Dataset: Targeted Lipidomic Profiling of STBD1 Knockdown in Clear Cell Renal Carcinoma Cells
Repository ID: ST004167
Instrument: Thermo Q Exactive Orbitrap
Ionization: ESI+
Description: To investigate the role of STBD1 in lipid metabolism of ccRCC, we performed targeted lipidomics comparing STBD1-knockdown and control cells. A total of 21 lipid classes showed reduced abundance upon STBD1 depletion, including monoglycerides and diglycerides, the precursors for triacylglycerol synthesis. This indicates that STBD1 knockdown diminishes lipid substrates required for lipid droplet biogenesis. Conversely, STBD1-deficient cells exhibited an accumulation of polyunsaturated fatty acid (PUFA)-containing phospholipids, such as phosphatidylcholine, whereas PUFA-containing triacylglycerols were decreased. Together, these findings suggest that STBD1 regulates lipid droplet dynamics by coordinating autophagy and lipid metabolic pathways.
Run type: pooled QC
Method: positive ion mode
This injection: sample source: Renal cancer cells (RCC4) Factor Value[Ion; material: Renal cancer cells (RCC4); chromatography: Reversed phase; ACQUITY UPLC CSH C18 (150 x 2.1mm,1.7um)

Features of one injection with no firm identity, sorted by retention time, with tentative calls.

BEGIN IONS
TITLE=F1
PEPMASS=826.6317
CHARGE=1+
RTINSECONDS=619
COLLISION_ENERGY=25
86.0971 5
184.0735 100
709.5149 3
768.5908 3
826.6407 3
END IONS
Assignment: Tentative composition C47H89NO8P+. Estimated probability 0.87.
Assigned peaks: 86.0971: C5H12N+ | 184.0735: C5H15NO4P+ | 826.6407: C47H89NO8P+ precursor

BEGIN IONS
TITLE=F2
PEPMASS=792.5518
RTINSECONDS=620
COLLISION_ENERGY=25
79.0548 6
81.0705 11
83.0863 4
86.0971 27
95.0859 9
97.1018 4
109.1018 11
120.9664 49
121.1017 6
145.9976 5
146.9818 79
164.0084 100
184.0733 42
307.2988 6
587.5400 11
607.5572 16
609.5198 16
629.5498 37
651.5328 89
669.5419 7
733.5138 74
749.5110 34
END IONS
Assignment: Tentative composition C43H80NNaO8P+. Estimated probability 0.82.
Assigned peaks: 79.0548: C6H7+ | 81.0705: C6H9+ | 83.0863: C6H11+ | 86.0971: C5H12N+ | 95.0859: C7H11+ | 109.1018: C8H13+ | 121.1017: C9H13+ | 145.9976: C2H6NNaO3P+ | 146.9818: C2H5NaO4P+ | 164.0084: C2H8NNaO4P+ | 307.2988: C19H40NaO+ | 587.5400: C37H72NaO3+ | 629.5498: C39H74NaO4+ loss of C4H6NO4P | 749.5110: C41H75NaO8P+ loss of C2H5N

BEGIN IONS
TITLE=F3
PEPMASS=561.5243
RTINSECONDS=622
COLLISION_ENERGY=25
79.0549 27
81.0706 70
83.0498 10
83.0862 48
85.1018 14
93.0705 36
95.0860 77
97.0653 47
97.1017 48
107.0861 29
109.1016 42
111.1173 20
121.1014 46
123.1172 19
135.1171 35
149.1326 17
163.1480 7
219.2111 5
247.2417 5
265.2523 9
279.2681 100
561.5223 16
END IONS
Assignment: Tentative composition C37H69O3+. Estimated probability 0.53.
Assigned peaks: 79.0549: C6H7+ | 81.0706: C6H9+ | 83.0498: C5H7O+ | 83.0862: C6H11+ | 85.1018: C6H13+ | 93.0705: C7H9+ | 95.0860: C7H11+ | 97.0653: C6H9O+ | 97.1017: C7H13+ | 107.0861: C8H11+ | 109.1016: C8H13+ | 111.1173: C8H15+ | 121.1014: C9H13+ | 123.1172: C9H15+ | 135.1171: C10H15+ | 149.1326: C11H17+ | 163.1480: C12H19+ | 219.2111: C16H27+ | 561.5223: C37H69O3+ precursor
Ranked candidates for C37H68O3 [M+H]+: 6% 19-hydroxyheptatriaconta-9,28-diene-18,20-dione, CCCCCCCCC=CCCCCCCCC(=O)C(O)C(=O)CCCCCCCC=CCCCCCCCC | 4% [(E)-18-oxononadec-9-en-7-yl] (E)-octadec-9-enoate, CCCCCCCCC=CCCCCCCCC(=O)OC(CC=CCCCCCCCC(C)=O)CCCCCC | 3% CCCCCCCCC=CCCCCCCCC(=O)COC(=O)CCCCCCCC=CCCCCCCCC (in silico) | 87% none of these

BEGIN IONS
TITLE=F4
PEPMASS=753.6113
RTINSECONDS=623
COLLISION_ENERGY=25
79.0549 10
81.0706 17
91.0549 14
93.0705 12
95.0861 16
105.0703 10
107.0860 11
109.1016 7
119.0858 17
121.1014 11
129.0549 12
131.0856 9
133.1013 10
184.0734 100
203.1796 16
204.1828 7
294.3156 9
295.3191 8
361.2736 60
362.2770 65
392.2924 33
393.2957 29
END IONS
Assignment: Low-mass fragments fit 133.1013 C10H13+, 131.0856 C10H11+, 129.0549 C6H9O3+, 121.1014 C9H13+, 119.0858 C9H11+, 109.1016 C8H13+, 107.0860 C8H11+, 105.0703 C8H9+, 95.0861 C7H11+, 93.0705 C7H9+, 91.0549 C7H7+, 81.0706 C6H9+, 79.0549 C6H7+. The spectrum may be mixed.

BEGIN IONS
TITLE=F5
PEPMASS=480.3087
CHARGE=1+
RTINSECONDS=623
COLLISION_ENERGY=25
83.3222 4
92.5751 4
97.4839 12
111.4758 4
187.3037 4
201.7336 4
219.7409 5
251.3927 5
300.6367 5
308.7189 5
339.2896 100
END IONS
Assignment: Composition C23H47NO7P+; not identified further. A better scan would help confirm this.

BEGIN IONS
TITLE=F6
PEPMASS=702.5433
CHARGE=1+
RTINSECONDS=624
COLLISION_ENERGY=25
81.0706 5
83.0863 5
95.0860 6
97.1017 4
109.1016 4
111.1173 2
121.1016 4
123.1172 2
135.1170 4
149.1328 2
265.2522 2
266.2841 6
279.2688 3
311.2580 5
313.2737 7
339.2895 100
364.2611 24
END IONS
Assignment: Composition C39H77NO7P+; not identified further.

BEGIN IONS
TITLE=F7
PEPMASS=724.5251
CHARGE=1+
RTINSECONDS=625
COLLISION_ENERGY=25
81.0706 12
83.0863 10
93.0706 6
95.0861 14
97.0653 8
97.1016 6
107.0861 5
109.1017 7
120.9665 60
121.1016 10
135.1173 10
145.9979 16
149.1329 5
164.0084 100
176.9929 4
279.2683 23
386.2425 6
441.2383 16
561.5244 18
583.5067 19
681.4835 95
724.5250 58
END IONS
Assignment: C39H76NNaO7P+; most likely C39H76NO7P as [M+Na]+. No structure assigned.

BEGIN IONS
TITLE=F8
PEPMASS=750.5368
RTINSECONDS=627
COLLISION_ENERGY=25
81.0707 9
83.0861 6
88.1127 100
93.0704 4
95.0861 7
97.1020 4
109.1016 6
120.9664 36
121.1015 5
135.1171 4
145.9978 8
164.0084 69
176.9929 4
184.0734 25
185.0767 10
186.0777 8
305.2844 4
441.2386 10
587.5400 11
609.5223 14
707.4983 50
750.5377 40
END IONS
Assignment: Low-mass fragments fit 121.1015 C9H13+, 109.1016 C8H13+, 95.0861 C7H11+, 88.1127 C5H14N+, 83.0861 C6H11+, 81.0707 C6H9+.

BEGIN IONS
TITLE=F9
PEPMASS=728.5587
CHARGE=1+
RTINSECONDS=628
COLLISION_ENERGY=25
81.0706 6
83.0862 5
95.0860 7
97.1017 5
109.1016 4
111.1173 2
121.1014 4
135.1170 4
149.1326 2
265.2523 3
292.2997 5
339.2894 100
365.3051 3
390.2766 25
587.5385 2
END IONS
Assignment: Composition C41H79NO7P+; not identified further.

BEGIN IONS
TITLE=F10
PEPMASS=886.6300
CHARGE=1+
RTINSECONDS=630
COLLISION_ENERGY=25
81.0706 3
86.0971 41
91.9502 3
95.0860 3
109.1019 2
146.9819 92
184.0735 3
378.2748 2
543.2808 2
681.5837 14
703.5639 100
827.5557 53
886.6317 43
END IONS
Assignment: C50H90NNaO8P+; most likely C50H90NO8P as [M+Na]+. No structure assigned. Estimated probability 0.89.
Assigned peaks: 86.0971: C5H12N+ | 146.9819: C2H5NaO4P+ | 703.5639: C38H81NaO7P+ loss of C12H9NO | 886.6317: C50H90NNaO8P+ precursor

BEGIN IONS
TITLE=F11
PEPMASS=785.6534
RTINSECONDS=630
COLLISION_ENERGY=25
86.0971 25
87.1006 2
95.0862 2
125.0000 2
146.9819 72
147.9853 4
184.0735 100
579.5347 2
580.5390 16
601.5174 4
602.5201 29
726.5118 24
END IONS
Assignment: Composition C45H90N2O6P+; not identified further. This ion alone may not settle the call. The spectrum may be mixed.

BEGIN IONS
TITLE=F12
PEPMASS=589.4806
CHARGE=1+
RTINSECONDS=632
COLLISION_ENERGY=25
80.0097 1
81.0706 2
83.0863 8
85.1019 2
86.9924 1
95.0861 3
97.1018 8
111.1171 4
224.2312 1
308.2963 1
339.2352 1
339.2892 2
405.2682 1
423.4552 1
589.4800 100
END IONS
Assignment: C35H66NaO5+; most likely C35H66O5 as [M+Na]+. No structure assigned. A better scan would help confirm this. Estimated probability 0.75.
Assigned peaks: 81.0706: C6H9+ | 83.0863: C6H11+ | 85.1019: C6H13+ | 95.0861: C7H11+ | 97.1018: C7H13+ | 111.1171: C8H15+ | 339.2892: C19H40NaO3+ | 589.4800: C35H66NaO5+ precursor

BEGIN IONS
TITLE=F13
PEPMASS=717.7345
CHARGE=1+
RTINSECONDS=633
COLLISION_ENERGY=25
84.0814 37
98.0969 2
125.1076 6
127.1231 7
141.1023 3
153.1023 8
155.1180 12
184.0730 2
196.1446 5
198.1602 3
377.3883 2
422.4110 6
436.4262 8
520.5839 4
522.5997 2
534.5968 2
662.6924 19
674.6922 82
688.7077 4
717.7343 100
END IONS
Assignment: Low-mass fragments fit 127.1231 C7H15N2+, 125.1076 C7H13N2+, 84.0814 C5H10N+. Commonly read as 84.0814 (lysine or pipecolate immonium), though other structures fit.

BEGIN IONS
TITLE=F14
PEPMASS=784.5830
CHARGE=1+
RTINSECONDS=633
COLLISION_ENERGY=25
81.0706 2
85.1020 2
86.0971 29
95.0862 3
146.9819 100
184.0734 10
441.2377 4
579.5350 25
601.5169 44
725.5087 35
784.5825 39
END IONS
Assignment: Tentative composition C42H84NNaO8P+. Estimated probability 0.63.
Assigned peaks: 86.0971: C5H12N+ | 146.9819: C2H5NaO4P+ | 579.5350: C35H72NaO4+ | 784.5825: C42H84NNaO8P+ precursor

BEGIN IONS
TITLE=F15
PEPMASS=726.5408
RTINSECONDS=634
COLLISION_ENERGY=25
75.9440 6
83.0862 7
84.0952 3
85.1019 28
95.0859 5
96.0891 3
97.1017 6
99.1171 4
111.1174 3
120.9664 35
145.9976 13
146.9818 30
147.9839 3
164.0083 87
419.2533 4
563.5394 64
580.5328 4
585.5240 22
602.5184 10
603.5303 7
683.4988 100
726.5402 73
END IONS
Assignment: Composition C39H78NNaO7P+; not identified further. Estimated probability 0.97.
Assigned peaks: 83.0862: C6H11+ | 85.1019: C6H13+ | 95.0859: C7H11+ | 97.1017: C7H13+ | 99.1171: C7H15+ | 145.9976: C2H6NNaO3P+ | 146.9818: C2H5NaO4P+ | 164.0083: C2H8NNaO4P+ | 563.5394: C35H72NaO3+ loss of C4H6NO4P | 585.5240: C37H70NaO3+ loss of C2H8NO4P | 602.5184: C38H68NO4+ loss of CH10NaO3P | 726.5402: C39H78NNaO7P+ precursor

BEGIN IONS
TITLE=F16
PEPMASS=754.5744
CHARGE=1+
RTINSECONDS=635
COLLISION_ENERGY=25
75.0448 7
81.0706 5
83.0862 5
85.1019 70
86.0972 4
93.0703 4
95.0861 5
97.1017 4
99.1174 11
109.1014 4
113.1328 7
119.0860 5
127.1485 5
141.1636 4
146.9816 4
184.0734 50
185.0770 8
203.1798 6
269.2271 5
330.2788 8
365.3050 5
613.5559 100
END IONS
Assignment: Composition C43H81NO7P+; not identified further. Estimated probability 0.92.
Assigned peaks: 75.0448: C3H7O2+ | 81.0706: C6H9+ | 83.0862: C6H11+ | 85.1019: C6H13+ | 86.0972: C5H12N+ | 95.0861: C7H11+ | 97.1017: C7H13+ | 99.1174: C7H15+ | 113.1328: C8H17+ | 119.0860: C9H11+ | 127.1485: C9H19+ | 141.1636: C10H21+ | 184.0734: C5H15NO4P+ | 203.1798: C15H23+ | 269.2271: C20H29+

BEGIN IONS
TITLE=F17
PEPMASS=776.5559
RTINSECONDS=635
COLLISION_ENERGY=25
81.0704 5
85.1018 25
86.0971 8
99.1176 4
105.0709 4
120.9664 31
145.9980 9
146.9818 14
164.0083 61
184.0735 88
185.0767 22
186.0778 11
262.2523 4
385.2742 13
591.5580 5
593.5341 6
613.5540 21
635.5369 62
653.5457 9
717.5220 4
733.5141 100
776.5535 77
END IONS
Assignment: Low-mass fragments fit 86.0971 C5H12N+, 85.1018 C6H13+, 81.0704 C6H9+.

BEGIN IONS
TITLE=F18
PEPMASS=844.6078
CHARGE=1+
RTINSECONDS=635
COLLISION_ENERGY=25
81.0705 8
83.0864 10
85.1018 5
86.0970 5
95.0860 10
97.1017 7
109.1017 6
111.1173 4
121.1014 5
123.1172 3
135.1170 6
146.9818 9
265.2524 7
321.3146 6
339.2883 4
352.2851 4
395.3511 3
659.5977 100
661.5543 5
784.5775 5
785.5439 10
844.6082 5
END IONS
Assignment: Tentative composition C46H87NO10P+.

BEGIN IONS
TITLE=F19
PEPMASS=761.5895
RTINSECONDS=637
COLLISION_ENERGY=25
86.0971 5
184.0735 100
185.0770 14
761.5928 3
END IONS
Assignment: Probably PC 34:1, C42H82NO8P, as [M+H]+. What was isolated is the M+1 isotope of that ion. Estimated probability 0.87.

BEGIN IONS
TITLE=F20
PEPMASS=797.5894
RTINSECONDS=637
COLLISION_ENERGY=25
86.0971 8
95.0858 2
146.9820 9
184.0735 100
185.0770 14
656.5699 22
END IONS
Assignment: Composition C45H83NO8P+; not identified further. What was isolated is the M+1 isotope of that ion. Estimated probability 0.98.

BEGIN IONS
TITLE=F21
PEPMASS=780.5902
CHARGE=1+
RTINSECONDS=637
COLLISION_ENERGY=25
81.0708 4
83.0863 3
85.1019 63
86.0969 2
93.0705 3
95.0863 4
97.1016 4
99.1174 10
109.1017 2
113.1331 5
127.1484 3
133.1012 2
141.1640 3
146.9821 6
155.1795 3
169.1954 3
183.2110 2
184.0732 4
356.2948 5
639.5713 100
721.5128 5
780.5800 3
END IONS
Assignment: Composition C45H83NO7P+; not identified further.

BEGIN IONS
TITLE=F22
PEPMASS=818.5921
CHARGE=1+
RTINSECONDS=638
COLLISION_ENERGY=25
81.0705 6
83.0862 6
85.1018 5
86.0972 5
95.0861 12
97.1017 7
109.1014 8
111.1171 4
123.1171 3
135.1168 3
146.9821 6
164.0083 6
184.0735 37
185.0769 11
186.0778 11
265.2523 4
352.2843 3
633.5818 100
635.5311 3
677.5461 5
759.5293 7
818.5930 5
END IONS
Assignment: Composition C44H85NO10P+; not identified further.
